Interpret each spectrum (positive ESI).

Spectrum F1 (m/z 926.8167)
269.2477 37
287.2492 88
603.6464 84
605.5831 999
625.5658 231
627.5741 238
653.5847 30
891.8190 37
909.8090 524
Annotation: Ion formula probably C59H108NO6+. This scan alone may not settle the call. Observed at 1687 s.

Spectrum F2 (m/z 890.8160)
577.5151 66
591.5569 999
593.5213 33
603.5745 517 C40H75O3+
617.5742 92 C37H77O6+
873.8380 118
Annotation: Ion formula probably C56H108NO6+. Observed at 1703 s.

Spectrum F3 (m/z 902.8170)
577.6252 76
579.6519 36
601.6660 538 C43H85+
603.6467 999 C42H83O+
605.6075 398
629.6641 101
867.9225 63
885.9141 360
Annotation: Ion formula probably C57H108NO6+. Observed at 1704 s.

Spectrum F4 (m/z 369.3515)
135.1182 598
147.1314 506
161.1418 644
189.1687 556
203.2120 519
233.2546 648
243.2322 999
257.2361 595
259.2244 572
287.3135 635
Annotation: Ion formula probably C27H45+. This scan alone may not settle the call. Much of the strong signal is not assigned to this ion. Observed at 1705 s.

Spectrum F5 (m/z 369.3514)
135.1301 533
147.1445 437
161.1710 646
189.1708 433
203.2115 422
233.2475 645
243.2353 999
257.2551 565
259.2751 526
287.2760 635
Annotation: Ion formula probably C27H45+. This scan alone may not settle the call. Much of the strong signal is not assigned to this ion. Observed at 1685 s.

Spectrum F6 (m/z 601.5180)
93.0697 170 C7H9+
95.0854 579 C7H11+
97.1011 178 C7H13+
107.0855 164 C8H11+
109.1012 399 C8H13+
121.1013 330 C9H13+
123.1170 232 C9H15+
135.1171 306 C10H15+
263.2374 182 C18H31O+
601.5198 999 C39H69O4+ precursor
Annotation: Likely formula C39H70O5 ([M+H-H2O]+, ion C39H69O4+). Observed at 1675 s.

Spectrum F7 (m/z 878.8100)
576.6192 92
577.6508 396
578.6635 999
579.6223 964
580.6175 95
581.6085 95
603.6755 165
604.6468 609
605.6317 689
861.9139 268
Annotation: Ion formula probably C55H106NO6+. The selected precursor is its M+2 isotope peak. Observed at 1696 s.

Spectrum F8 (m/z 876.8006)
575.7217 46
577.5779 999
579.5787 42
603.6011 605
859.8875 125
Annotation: Ion formula C55H106NO6+; adduct and structure open. Class: Glycerolipids. This scan alone may not settle the call. Observed at 1695 s.

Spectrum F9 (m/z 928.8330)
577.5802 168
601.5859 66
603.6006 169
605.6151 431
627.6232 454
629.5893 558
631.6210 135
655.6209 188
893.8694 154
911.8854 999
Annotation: Ion formula probably C59H110NO6+. Observed at 1707 s.

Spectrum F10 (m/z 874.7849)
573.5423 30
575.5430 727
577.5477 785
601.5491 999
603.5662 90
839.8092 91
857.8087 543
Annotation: Ion formula C55H104NO6+; adduct and structure open. This scan alone may not settle the call. Much of the strong signal is not assigned to this ion. Observed at 1672 s.

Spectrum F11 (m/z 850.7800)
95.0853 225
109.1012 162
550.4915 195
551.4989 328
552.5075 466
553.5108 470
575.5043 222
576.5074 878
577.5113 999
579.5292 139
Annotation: Ion formula probably C53H102NO6+. The selected precursor is its M+2 isotope peak. Observed at 1668 s.

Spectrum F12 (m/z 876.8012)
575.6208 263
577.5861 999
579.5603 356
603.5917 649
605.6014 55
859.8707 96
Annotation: Ion formula probably C55H106NO6+. This scan alone may not settle the call. Observed at 1705 s.

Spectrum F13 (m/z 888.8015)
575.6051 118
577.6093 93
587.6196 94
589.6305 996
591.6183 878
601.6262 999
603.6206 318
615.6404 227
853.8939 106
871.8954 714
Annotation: Ion formula probably C56H106NO6+. This scan alone may not settle the call. Observed at 1685 s.

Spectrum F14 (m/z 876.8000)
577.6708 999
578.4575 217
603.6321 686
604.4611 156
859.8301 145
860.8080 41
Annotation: Ion formula C55H106NO6+; adduct and structure open. This scan alone may not settle the call. Observed at 1685 s.

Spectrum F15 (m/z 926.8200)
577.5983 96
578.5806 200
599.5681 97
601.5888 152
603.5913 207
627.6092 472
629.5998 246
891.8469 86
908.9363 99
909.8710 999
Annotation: Ion formula C59H108NO6+; adduct and structure open. This scan alone may not settle the call. Observed at 1669 s.

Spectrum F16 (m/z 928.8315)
601.5825 468 C40H75NO2+•
603.5725 317 C40H75O3+
605.6087 43
606.6362 47
627.6381 98
629.6115 999
631.6063 406 C42H79O3+
655.5972 75
893.8504 104
911.8499 936
Annotation: Ion formula probably C59H110NO6+. Class: Glycerolipids. Observed at 1697 s.

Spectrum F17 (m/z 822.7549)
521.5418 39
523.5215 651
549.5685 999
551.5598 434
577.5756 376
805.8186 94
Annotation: Ion formula C51H100NO6+; adduct and structure open. This scan alone may not settle the call. Observed at 1669 s.

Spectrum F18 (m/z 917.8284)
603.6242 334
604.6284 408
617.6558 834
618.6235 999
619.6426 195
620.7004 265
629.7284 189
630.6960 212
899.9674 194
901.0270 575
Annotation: Ion formula probably C57H109N2O6+. Another ion of the same compound would help confirm this. Observed at 1701 s.

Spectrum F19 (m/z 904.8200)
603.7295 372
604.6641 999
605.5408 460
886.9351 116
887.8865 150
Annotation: Ion formula probably C57H108NO6+. The selected precursor is its M+2 isotope peak. Observed at 1689 s.

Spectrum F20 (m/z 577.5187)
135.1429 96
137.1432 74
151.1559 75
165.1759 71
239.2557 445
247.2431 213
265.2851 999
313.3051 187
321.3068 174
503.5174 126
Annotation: Ion formula C37H69O4+; adduct and structure open. This scan alone may not settle the call. Observed at 1689 s.

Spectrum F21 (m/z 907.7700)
603.6180 105
605.6036 80 C44H77+
606.6068 57
607.5981 39
623.5929 375
625.5943 999 C43H77O2+
626.5757 48
627.5796 272
651.5839 61
889.8027 43
Annotation: Likely formula C57H104O6 ([M+Na]+, ion C57H104NaO6+). Class: Glycerolipids. This scan alone may not settle the call. Observed at 1697 s.

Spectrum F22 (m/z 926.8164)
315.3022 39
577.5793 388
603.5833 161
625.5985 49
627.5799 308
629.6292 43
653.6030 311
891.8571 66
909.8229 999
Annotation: Ion formula C59H108NO6+; adduct and structure open. This scan alone may not settle the call. Observed at 1678 s.

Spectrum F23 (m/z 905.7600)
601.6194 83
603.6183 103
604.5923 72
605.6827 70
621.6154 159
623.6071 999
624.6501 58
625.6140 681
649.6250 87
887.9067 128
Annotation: Ion formula probably C59H101O6+. This scan alone may not settle the call. Observed at 1669 s.

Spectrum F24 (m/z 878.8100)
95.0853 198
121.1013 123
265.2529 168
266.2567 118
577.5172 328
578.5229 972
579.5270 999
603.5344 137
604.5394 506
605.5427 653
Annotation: Ion formula probably C55H106NO6+. The selected precursor is its M+2 isotope peak. Observed at 1696 s.

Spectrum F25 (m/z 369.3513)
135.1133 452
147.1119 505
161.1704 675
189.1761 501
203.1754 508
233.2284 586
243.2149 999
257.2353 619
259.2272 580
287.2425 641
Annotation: Ion formula probably C27H45+. This scan alone may not settle the call. Much of the strong signal is not assigned to this ion. Observed at 1695 s.

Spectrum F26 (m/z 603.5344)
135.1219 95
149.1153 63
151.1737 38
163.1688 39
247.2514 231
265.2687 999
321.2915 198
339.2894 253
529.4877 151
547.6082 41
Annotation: Ion formula probably C39H71O4+. Much of the strong signal is not assigned to this ion. Observed at 1689 s.

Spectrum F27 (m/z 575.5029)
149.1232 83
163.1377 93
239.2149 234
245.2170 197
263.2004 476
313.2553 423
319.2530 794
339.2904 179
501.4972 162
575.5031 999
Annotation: Ion formula C37H67O4+; adduct and structure open. This scan alone may not settle the call. Observed at 1671 s.

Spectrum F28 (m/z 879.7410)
573.5202 56 C36H70NaO3+
575.5309 54
577.5648 63
595.5121 72 C40H67O3+
597.5478 668 C37H73O5+
599.5325 655
601.5624 119
623.5566 999 C37H76NaO5+
624.5289 66
625.5412 71
Annotation: Likely formula C55H100O6 ([M+Na]+, ion C55H100NaO6+). Class: Glycerolipids. This scan alone may not settle the call. Observed at 1675 s.

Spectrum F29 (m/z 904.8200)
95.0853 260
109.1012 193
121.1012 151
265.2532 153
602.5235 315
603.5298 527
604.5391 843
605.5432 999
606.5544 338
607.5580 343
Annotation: Ion formula probably C57H108NO6+. The selected precursor is its M+2 isotope peak. Observed at 1699 s.

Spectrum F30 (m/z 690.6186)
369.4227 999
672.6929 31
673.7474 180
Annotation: Ion formula probably C47H80NO2+. This scan alone may not settle the call. Much of the strong signal is not assigned to this ion. Observed at 1693 s.

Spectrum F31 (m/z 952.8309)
577.5496 95
603.5949 322
605.5706 36
606.5602 54 C42H72NO+
651.5987 58
653.5814 438
655.6059 50 C44H79O3+
679.5932 130 C45H77NO3+•
917.8789 51
935.8294 999 C61H109NO5+•
Annotation: Ion formula C61H110NO6+; adduct and structure open. This scan alone may not settle the call. Observed at 1679 s.

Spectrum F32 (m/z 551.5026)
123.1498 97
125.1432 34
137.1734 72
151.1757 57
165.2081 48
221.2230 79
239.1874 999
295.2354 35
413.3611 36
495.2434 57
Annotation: Ion formula C35H67O4+; adduct and structure open. This scan alone may not settle the call. Observed at 1701 s.

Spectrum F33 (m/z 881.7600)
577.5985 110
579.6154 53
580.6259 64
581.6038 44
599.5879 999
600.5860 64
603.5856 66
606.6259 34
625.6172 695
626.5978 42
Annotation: Ion formula C55H102NaO6+; adduct and structure open. This scan alone may not settle the call. Observed at 1691 s.

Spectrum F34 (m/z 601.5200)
95.0854 147 C7H11+
97.1011 48 C7H13+
109.1013 106 C8H13+
121.1013 81 C9H13+
123.1170 67 C9H15+
135.1171 79 C10H15+
149.1328 55 C11H17+
263.2375 103 C18H31O+
265.2530 85 C18H33O+
601.5200 999 C39H69O4+ precursor
Annotation: Ion formula probably C39H69O4+. Observed at 1703 s.

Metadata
Acquired on: LTQ Velos ETD
Run type: pooled QC
Method: LC-MS/MS lipidomics positive mode
Dataset: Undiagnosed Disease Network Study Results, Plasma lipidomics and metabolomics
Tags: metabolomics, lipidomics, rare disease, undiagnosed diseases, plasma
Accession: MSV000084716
